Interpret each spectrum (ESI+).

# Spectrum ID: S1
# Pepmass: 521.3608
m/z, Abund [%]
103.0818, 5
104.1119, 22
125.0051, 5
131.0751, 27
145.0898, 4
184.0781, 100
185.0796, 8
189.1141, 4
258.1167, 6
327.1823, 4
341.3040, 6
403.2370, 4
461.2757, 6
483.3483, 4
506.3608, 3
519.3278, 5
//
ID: Candidate ion formulas, none certain: C29H49N2O6+, score 0.11. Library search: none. It comes off at 7.6 min.

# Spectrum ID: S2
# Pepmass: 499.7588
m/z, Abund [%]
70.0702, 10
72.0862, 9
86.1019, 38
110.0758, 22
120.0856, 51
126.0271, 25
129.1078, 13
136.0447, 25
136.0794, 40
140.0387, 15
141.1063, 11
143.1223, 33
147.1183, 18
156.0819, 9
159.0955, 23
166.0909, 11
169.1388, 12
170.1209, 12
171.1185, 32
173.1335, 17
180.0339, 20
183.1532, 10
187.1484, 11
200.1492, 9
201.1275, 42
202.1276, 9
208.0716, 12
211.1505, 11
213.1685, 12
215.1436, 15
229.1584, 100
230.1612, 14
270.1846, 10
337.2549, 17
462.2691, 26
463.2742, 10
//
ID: By mass alone: 171.1185 C13H15+, 156.0819 C11H10N+, 147.1183 C11H15+. Formula: undetermined. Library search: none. It comes off at 3.9 min.

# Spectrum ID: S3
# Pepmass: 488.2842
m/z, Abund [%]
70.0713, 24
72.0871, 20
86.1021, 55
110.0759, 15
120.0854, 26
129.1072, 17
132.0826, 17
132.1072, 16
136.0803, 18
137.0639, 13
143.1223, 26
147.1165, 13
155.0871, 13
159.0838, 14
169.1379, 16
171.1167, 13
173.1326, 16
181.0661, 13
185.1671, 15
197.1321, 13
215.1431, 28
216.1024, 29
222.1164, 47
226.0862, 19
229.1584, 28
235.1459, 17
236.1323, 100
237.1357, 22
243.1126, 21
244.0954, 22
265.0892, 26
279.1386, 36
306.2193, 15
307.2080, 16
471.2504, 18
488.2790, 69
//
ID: By mass alone: 155.0871 C12H11+, 132.0826 C9H10N+. Formula: undetermined. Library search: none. It comes off at 3.3 min.

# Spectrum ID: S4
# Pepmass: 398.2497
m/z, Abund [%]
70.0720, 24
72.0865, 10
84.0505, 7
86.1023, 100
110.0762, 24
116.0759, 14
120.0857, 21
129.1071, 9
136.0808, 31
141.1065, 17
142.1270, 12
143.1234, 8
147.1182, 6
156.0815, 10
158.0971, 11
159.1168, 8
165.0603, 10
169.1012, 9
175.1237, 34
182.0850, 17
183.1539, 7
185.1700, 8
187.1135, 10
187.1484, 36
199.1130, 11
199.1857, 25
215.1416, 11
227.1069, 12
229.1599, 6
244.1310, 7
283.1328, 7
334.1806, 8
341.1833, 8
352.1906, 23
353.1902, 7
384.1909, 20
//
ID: By mass alone: 147.1182 C11H15+. Formula: undetermined. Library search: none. It comes off at 3.1 min.

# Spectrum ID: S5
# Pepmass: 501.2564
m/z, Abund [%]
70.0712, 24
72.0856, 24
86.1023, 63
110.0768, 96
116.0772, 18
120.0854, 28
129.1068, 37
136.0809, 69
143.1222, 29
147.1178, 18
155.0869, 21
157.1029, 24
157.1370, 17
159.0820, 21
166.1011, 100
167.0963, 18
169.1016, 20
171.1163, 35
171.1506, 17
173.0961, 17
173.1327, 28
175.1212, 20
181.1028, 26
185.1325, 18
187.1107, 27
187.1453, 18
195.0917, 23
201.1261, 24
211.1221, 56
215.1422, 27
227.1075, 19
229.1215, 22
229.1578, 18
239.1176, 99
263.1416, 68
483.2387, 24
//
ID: By mass alone: 157.1029 C12H13+, 155.0869 C12H11+, 147.1178 C11H15+. Formula: undetermined. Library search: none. It comes off at 3.0 min.

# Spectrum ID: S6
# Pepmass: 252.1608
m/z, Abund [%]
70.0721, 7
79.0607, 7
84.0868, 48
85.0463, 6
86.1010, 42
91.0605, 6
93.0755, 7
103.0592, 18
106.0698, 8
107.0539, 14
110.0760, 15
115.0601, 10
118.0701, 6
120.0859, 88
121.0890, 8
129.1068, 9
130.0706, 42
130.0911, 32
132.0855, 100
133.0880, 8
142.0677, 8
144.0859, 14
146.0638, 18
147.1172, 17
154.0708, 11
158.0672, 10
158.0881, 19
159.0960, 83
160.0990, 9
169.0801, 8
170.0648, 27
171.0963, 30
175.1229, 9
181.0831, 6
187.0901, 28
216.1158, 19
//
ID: Tentative composition C14H22NO3+. Much of the strong signal is not assigned to this ion. It comes off at 3.1 min.

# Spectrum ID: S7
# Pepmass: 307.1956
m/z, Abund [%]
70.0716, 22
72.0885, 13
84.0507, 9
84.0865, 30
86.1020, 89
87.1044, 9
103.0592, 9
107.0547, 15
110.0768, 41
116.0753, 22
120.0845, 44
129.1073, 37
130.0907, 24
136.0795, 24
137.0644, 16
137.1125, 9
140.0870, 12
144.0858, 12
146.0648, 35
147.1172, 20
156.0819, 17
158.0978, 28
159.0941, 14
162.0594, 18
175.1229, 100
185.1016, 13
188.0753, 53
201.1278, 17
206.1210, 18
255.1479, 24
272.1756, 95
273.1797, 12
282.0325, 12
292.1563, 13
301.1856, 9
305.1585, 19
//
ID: By mass alone: 158.0978 C11H12N+, 156.0819 C11H10N+. Formula: undetermined. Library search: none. It comes off at 2.9 min.

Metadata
Sample origin: Mus musculus
Mass spectrometer: impact
Material: feces
Treatment: Trypanosoma cruzi infection (CL+Luc)
Time: day 17 post-infection
Method: LC-MS C18 positive ESI, maXis Impact
Extract: 50% methanol
Health: Chagas disease (infected)
Latitude and longitude as deposited: 32.84 N, 117.26 W
Infection phase: post
